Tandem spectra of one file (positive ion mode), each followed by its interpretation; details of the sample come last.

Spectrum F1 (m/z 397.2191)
> (69.070, 2) = C5H9+
> (69.991, 2)
> (81.070, 3) = C6H9+
> (93.070, 2) = C7H9+
> (95.085, 3) = C7H11+
> (107.086, 2) = C8H11+
> (109.101, 2) = C8H13+
> (119.085, 2) = C9H11+
> (121.101, 2)
> (159.117, 2) = C12H15+
> (177.088, 2) = C9H14NaO2+
> (265.177, 31) = C14H26NaO3+
> (266.179, 3)
> (361.198, 2)
> (378.261, 12)
> (379.211, 2)
> (379.263, 3)
> (397.218, 100) = C19H34NaO7+ precursor
Annotation: Ion formula probably C19H34NaO7+. This ion alone may not settle the call. (p = 0.72). RT 5.1 min.

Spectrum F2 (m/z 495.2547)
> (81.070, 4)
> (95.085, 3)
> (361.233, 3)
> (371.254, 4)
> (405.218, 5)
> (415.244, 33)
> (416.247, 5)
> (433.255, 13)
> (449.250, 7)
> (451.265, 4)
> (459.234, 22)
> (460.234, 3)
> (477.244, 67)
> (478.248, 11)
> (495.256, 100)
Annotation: Mass differences fit H2O to 477.244, 2 H2O to 459.234, CH2O2 to 449.250. Tentative formulas, best first: C24H40NaO9+ (82% of fragment height). Top candidate: [M+Na]+ of C24H40O9. Under C24H40NaO9+: assigned ions: 477.244 C24H38NaO8+, 451.265 C23H40NaO7+, 449.250 C23H38NaO7+, 433.255 C23H38NaO6+, 415.244 C23H36NaO5+, 371.254 C22H36NaO3+, 361.233 C20H34NaO4+, 95.085 C7H11+, 81.070 C6H9+. RT 5.1 min.

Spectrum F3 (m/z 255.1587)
> (67.054, 20) = C5H7+
> (69.070, 22) = C5H9+
> (81.033, 24) = C5H5O+
> (81.070, 18) = C6H9+
> (93.070, 11) = C7H9+
> (95.049, 22) = C6H7O+
> (95.085, 21) = C7H11+
> (107.085, 14) = C8H11+
> (109.101, 32) = C8H13+
> (111.044, 22) = C6H7O2+
> (113.023, 22) = C5H5O3+
> (121.101, 13)
> (133.101, 13) = C10H13+
> (151.111, 100) = C10H15O+
> (219.138, 16) = C14H19O2+ (2 H2O lost)
> (219.173, 13)
> (237.148, 13) = C14H21O3+ (H2O lost)
> (237.184, 32)
Annotation: A weak lead: FA 14:3;O2, C14H22O4, [M+H]+. (p = 0.71). RT 5.1 min.

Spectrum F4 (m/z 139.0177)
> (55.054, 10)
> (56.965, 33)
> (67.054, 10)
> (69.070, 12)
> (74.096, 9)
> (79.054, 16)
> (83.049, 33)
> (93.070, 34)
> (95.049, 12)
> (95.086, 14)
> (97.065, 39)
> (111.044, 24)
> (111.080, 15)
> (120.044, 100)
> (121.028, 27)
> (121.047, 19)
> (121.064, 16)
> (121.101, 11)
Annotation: Probably not a sample metabolite as such: calcium adduct ion, CaC4H7N2O+. This scan alone may not settle the call. (p = 0.77). RT 5.2 min.

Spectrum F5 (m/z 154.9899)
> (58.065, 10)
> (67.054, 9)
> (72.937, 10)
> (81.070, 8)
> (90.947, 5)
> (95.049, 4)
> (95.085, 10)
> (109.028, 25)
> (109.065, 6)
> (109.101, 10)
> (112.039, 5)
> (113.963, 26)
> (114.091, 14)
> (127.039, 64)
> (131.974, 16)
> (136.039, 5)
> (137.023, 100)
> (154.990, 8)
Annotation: Probably not a sample metabolite as such: iron adduct ion, FeC4H7N2O+. This scan alone may not settle the call. (p = 0.91). RT 5.2 min.

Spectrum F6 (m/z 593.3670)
> (85.028, 10) = C4H5O2+
> (107.085, 5) = C8H11+
> (109.101, 5) = C8H13+
> (113.059, 5) = C6H9O2+
> (121.101, 9)
> (147.116, 7) = C11H15+
> (157.101, 10) = C12H13+
> (159.116, 7) = C12H15+
> (175.111, 4) = C12H15O+
> (253.195, 44) = C19H25+
> (271.205, 100) = C19H27O+
> (272.208, 10)
> (355.262, 12) = C24H35O2+
> (413.304, 40) = C27H41O3+
> (414.307, 5)
> (431.314, 33) = C27H43O4+
> (432.317, 5)
Annotation: [M+H]+ of C33H52O9; a weak lead is CC1C2C(CC3C4CC=C5CC(O)CCC5(C)C4CCC32C)OC12CCC(C)(COC1OC(CO)C(O)C(O)C1O)O2 or something close to it. Likely class: Steroids and steroid derivatives. (p = 0.50). RT 5.2 min.

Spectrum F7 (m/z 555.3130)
> (163.073, 1) = C8H12NaO2+
> (177.088, 24) = C9H14NaO2+
> (178.091, 1)
> (193.119, 2) = C10H18NaO2+
> (203.052, 1) = C6H12NaO6+
> (207.099, 11) = C10H16NaO3+
> (223.130, 1) = C11H20NaO3+
> (253.141, 3) = C12H22NaO4+
> (259.078, 1) = C9H16NaO7+
> (277.090, 1)
> (283.151, 3) = C13H24NaO5+
> (329.193, 3) = C15H30NaO6+
> (393.262, 2) = C23H37O5+
> (447.197, 3)
> (483.254, 2)
> (523.250, 11)
> (524.253, 2)
> (555.312, 100) = C27H48NaO10+ precursor
Annotation: C27H48NaO10+; most likely C27H48O10 as [M+Na]+. No structure assigned. This scan alone may not settle the call. (p = 0.77). RT 5.2 min.

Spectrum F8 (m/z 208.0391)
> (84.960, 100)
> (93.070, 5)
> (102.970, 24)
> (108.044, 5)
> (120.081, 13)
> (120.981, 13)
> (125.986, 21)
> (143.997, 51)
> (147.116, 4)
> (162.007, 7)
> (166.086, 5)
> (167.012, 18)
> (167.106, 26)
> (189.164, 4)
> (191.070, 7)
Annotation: Probably not a sample metabolite as such: calcium adduct ion, CaC7H10N3O2+. (p = 0.53). RT 5.2 min.

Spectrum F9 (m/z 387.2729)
> (57.070, 12) = C4H9+
> (67.054, 28) = C5H7+
> (81.070, 47) = C6H9+
> (85.065, 15) = C5H9O+
> (93.070, 15) = C7H9+
> (95.085, 44) = C7H11+
> (99.080, 13) = C6H11O+
> (107.085, 16) = C8H11+
> (109.101, 28) = C8H13+
> (121.101, 19)
> (123.117, 24) = C9H15+
> (127.039, 20) = C6H7O3+
> (135.117, 14) = C10H15+
> (313.213, 100)
> (314.217, 14)
> (333.241, 28) = C21H33O3+ (3 H2O lost)
> (351.252, 64) = C21H35O4+ (2 H2O lost)
> (369.203, 43)
Annotation: C21H39O6+; most likely C21H38O6 as [M+H]+. No structure assigned. (p = 0.86). RT 5.2 min.

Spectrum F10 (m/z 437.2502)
> (81.070, 62) = C6H9+
> (95.085, 52) = C7H11+
> (107.085, 48) = C8H11+
> (123.080, 45) = C8H11O+
> (133.101, 44) = C10H13+
> (145.101, 47) = C11H13+
> (159.116, 54) = C12H15+
> (169.086, 46) = C9H13O3+
> (209.116, 45) = C12H17O3+
> (211.148, 52) = C16H19+
> (257.153, 94)
> (329.211, 100) = C21H29O3+
> (355.225, 49)
> (373.236, 57)
> (383.221, 67)
> (394.198, 47)
> (401.232, 59)
> (419.243, 83)
Annotation: Ion formula probably C22H38NaO7+. This ion alone may not settle the call. (p = 0.60). RT 5.3 min.

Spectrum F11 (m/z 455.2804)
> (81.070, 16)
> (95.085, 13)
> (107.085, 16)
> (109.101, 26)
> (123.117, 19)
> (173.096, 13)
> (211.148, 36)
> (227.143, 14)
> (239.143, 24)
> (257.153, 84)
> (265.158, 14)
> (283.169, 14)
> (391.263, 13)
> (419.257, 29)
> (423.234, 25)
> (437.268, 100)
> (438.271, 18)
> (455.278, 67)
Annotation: Fragments with one fitting formula: 123.117 C9H15+, 109.101 C8H13+, 107.085 C8H11+, 95.085 C7H11+, 81.070 C6H9+. RT 5.3 min.

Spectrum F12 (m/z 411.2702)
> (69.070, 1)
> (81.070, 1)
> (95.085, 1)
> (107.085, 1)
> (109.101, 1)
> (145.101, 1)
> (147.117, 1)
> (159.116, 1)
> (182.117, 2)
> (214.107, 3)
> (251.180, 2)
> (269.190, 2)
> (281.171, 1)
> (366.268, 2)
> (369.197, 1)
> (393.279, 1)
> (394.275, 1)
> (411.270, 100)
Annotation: Fragments with one fitting formula: 159.116 C12H15+, 147.117 C11H15+, 145.101 C11H13+, 109.101 C8H13+, 107.085 C8H11+, 95.085 C7H11+, 81.070 C6H9+, 69.070 C5H9+. RT 5.4 min.

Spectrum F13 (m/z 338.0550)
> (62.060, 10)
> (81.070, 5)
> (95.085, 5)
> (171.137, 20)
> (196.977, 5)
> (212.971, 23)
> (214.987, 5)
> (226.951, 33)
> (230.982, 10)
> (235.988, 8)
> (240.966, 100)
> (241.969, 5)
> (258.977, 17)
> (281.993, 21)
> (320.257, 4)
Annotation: Reads as inorganic or metal-containing ion. (p = 0.80). RT 5.4 min.

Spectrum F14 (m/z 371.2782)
> (67.054, 55) = C5H7+
> (69.070, 33) = C5H9+
> (71.085, 52) = C5H11+
> (81.070, 100) = C6H9+
> (83.085, 32) = C6H11+
> (85.101, 35) = C6H13+
> (93.070, 30) = C7H9+
> (95.085, 100) = C7H11+
> (97.101, 35) = C7H13+
> (99.080, 46) = C6H11O+
> (109.101, 40) = C8H13+
> (113.096, 50) = C7H13O+
> (129.054, 31) = C6H9O3+
> (138.055, 33)
> (147.065, 36) = C6H11O4+
> (147.117, 31) = C11H15+
> (279.231, 57) = C18H31O2+ (C3H8O3 lost)
> (371.278, 30) = C21H39O5+ precursor
Annotation: C21H39O5+; most likely C21H38O5 as [M+H]+. No structure assigned. (p = 0.71). RT 5.4 min.

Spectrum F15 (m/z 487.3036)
> (81.070, 14) = C6H9+
> (95.085, 15) = C7H11+
> (107.086, 10) = C8H11+
> (121.065, 20) = C8H9O+
> (123.080, 12) = C8H11O+
> (157.101, 15) = C12H13+
> (159.117, 13) = C12H15+
> (179.107, 11) = C11H15O2+
> (211.148, 15) = C16H19+
> (313.215, 32) = C21H29O2+
> (341.211, 13) = C22H29O3+
> (390.070, 38)
> (391.262, 20) = C27H35O2+ (C2H8O4 lost)
> (409.273, 100) = C27H37O3+ (C2H6O3 lost)
> (410.276, 14)
> (446.132, 27)
> (469.295, 31) = C29H41O5+ (H2O lost)
> (487.306, 76) = C29H43O6+ precursor
Annotation: C29H43O6+; most likely C29H42O6 as [M+H]+. No structure assigned. (p = 0.75). RT 5.4 min.

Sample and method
Species: Alternaria
Instrument: Q Exactive
Study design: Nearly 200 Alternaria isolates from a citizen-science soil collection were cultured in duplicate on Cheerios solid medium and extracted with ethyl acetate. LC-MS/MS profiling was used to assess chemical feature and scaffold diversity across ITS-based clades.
Extract: ethyl acetate
Time: 3 weeks
Method: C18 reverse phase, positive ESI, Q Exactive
Material: fungal culture extract
Data set: Chemical and Genetic Fungal Diversity
MassIVE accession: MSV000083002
